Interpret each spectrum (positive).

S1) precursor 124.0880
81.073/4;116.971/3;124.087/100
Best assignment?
Ion formula probably C6H10N3+. This scan alone may not settle the call. RT = 10.0 min

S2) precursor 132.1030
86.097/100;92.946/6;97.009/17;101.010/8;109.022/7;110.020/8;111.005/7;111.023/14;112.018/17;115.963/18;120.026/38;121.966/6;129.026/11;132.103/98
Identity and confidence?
Tentatively Leucine, CC(C)CC(N)C(=O)O or a related isomer (C6H13NO2, [M+H]+). RT = 10.0 min

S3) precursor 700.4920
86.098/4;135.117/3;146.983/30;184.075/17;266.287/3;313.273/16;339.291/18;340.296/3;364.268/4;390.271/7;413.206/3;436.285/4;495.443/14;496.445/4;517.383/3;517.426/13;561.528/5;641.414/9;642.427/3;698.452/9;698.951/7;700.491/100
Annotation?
Probably PC 28:0, C36H72NO8P, as [M+Na]+. This scan alone may not settle the call. Estimated probability 0.81. RT = 10.1 min

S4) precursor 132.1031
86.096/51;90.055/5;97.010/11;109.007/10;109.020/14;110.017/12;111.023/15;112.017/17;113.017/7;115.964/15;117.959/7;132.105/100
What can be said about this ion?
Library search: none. Formula: undetermined. Neutral losses: C3H6 to 90.055. Small ions: 90.055 C3H8NO2+, 86.096 C5H12N+. Possible markers: 86.096 (leucine or isoleucine immonium). RT = 10.1 min

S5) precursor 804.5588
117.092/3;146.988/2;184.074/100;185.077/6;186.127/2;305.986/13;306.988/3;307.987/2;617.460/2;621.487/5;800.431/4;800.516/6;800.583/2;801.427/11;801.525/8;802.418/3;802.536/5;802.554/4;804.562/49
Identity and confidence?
Likely formula C46H78NO8P ([M+H]+, ion C46H79NO8P+). Class: Glycerophospholipids. Estimated probability 0.95. RT = 10.1 min

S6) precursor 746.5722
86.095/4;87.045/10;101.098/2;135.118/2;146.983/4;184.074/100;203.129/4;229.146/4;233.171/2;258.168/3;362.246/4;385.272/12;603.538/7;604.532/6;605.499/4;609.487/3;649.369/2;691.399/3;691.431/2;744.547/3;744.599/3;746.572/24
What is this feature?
Assigned ions: 603.538 C39H71O4+, 184.074 C5H15NO4P+, 87.045 C4H7O2+, 86.095 C5H12N+. Likely formula C41H80NO8P ([M+H]+, ion C41H81NO8P+). Class: Glycerophospholipids. Estimated probability 0.87. RT = 10.2 min

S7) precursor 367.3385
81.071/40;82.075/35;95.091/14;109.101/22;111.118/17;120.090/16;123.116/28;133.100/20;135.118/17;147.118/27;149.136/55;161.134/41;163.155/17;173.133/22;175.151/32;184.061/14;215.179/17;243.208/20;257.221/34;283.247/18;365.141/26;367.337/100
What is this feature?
Ion formula probably C27H43+. This scan alone may not settle the call. RT = 10.2 min

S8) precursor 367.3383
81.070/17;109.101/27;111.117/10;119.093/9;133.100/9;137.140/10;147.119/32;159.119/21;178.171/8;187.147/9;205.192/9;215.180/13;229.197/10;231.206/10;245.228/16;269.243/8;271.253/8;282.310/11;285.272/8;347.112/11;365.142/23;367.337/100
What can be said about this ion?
Ion formula probably C27H43+. This scan alone may not settle the call. RT = 10.3 min

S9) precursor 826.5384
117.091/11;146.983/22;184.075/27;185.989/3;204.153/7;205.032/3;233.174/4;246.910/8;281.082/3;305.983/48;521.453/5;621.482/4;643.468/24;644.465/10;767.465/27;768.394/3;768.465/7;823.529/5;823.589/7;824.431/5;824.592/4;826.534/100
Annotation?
Ion formula probably C46H78NNaO8P+. Estimated probability 0.58. RT = 10.3 min

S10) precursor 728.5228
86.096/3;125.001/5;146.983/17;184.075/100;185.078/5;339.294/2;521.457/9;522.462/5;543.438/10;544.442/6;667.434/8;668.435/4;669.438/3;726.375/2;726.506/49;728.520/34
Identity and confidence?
Likely formula C40H74NO8P ([M+H]+, ion C40H75NO8P+). Estimated probability 0.84. RT = 10.3 min

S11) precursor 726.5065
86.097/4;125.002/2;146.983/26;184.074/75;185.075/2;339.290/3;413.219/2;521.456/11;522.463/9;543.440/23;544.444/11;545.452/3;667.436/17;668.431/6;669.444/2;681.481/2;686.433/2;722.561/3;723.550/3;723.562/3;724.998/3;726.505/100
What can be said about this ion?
Tentatively the lipid PC 32:4 (C40H72NO8P, [M+H]+). This scan alone may not settle the call. Estimated probability 0.66. RT = 10.4 min

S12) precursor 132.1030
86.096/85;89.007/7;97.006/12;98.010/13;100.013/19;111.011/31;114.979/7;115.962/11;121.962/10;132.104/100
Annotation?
Tentatively Leucine, CC(C)CC(N)C(=O)O or a related isomer (C6H13NO2, [M+H]+). RT = 10.4 min

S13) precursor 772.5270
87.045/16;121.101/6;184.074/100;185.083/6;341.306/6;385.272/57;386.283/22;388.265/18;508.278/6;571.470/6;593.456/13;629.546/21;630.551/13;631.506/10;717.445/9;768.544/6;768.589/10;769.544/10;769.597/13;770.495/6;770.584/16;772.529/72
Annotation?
Ion formula probably C45H75NO7P+. This scan alone may not settle the call. Estimated probability 0.88. RT = 10.4 min

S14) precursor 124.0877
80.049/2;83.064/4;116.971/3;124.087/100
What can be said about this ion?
Ion formula probably C6H10N3+. This scan alone may not settle the call. RT = 10.6 min

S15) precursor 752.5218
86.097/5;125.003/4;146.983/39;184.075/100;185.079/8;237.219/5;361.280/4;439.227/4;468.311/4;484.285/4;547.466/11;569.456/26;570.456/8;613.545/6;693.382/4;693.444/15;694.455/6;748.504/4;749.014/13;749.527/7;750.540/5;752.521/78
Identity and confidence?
Main product ions: 694.455 C38H65NO8P+, 146.983 C4H4O4P+, 86.097 C5H12N+. Ion formula probably C42H75NO8P+. Estimated probability 0.50. RT = 10.6 min

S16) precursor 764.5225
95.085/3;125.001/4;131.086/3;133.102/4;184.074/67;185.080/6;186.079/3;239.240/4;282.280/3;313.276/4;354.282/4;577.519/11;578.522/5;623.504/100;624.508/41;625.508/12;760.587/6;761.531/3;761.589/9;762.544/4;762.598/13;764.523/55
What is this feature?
Peaks explained: 239.240 C16H31O+, 184.074 C5H15NO4P+, 125.001 C2H6O4P+. Composition C43H75NO8P+; not identified further. RT = 10.7 min

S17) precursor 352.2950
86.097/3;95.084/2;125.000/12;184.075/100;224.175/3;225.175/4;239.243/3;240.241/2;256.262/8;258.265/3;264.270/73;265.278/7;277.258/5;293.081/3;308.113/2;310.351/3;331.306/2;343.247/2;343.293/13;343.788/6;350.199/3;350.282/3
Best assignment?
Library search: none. Tentative formulas, best first: C20H38N3O2+ (score 0.22, explains 53%). RT = 10.7 min

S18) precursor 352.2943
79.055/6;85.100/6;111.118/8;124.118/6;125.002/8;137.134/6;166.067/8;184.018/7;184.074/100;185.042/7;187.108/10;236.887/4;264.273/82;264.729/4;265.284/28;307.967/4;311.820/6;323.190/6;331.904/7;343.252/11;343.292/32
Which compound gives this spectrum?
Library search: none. Formula: undetermined. Small ions: 137.134 C10H17+, 111.118 C8H15+, 85.100 C6H13+. RT = 10.7 min

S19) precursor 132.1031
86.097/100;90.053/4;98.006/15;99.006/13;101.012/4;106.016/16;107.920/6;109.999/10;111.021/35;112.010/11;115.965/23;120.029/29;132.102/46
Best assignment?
Likely formula C6H13NO2 ([M+H]+, ion C6H14NO2+). RT = 10.8 min

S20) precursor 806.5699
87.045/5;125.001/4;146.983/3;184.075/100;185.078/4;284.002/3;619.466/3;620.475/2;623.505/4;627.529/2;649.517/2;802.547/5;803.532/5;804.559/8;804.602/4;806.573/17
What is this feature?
Fragment formulas: 125.001 C2H6O4P+, 87.045 C4H7O2+. Likely formula C46H80NO8P ([M+H]+, ion C46H81NO8P+). Class: Glycerophospholipids. Estimated probability 0.84. RT = 10.8 min

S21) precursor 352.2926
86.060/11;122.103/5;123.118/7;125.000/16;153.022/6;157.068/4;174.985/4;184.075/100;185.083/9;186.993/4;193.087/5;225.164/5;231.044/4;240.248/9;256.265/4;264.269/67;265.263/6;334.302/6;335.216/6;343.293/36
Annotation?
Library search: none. Formula: undetermined. Small ions: 123.118 C9H15+, 86.060 C4H8NO+. RT = 10.9 min

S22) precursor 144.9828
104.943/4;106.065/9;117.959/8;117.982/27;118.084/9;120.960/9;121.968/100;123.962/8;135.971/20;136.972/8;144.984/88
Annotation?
Likely inorganic or metal-containing ion. This scan alone may not settle the call. Estimated probability 0.78. RT = 11.1 min

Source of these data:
Instrument: maXis
Sample: run type: pooled QC
Dataset: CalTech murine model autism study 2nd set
